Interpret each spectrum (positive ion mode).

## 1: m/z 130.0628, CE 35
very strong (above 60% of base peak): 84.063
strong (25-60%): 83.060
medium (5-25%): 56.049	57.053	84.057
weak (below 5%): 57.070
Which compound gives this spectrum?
The ion is C7H9NNa+. Another ion of the same compound would help confirm this. Much of the strong signal is not assigned to this ion. The spectrum may be mixed. RT 8.2 min.

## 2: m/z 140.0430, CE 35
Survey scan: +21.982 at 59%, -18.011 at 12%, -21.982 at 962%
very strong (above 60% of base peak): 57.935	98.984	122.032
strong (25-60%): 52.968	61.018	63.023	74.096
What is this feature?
Mass differences fit H2O to 122.032. The ion is C3H7N3NaO2+. Another ion of the same compound would help confirm this. Much of the strong signal is not assigned to this ion. RT 8.2 min.

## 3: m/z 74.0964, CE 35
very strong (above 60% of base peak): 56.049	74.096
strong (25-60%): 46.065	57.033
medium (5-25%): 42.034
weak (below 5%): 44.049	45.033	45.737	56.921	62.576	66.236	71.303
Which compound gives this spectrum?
The ion is C4H12N+. This scan alone may not settle the call. The spectrum may be mixed. RT 8.2 min.

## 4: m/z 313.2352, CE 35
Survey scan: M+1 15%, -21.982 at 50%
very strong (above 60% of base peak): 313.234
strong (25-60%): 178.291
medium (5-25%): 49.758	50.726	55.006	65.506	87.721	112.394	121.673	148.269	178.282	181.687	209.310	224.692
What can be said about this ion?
The ion is C16H34NaO4+. Another ion of the same compound would help confirm this. RT 8.1 min.

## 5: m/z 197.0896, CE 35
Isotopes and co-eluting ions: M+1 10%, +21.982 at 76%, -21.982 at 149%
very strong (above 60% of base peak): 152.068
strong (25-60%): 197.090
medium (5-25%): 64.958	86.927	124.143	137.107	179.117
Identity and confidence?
Mass differences fit CH3NO to 152.068. Ion formula probably C7H14N2NaO3+. This scan alone may not settle the call. RT 8.1 min.

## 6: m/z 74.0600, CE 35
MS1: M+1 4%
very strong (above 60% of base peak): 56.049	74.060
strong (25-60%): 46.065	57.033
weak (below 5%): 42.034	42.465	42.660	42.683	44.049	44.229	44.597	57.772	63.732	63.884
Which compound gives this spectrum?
Mass differences fit NH3 to 57.033, H2O to 56.049, CO to 46.065. Ion C3H8NO+, likely [M+H]+ of C3H7NO; structure open. RT 8.2 min.
Chance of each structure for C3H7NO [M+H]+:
  Aminoacetone, CC(=O)CN: 0.15
  Propanamide, CCC(N)=O: 0.09
  2-aminoprop-2-en-1-ol, C=C(N)CO: 0.03
  not listed: 0.73

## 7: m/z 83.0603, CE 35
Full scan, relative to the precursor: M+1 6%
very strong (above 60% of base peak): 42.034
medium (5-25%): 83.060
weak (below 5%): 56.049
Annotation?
The ion is C4H7N2+. RT 8.1 min.

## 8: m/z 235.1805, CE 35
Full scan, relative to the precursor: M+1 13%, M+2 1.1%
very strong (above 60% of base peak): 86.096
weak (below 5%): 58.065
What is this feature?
Ion C14H23N2O+, likely [M+H]+ of C14H22N2O; structure open. RT 8.2 min.

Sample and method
Species: Homo sapiens
MS platform: Thermo Orbitrap Fusion Lumos Tribrid
This injection: time: day 28 after CAR T infusion; clinical group: leukemia, long-term responder to CD19 CAR T therapy; treatment: CD19 CAR T cell therapy; method: HILIC positive; material: bone marrow serum; outcome: Long-term responders
Dataset: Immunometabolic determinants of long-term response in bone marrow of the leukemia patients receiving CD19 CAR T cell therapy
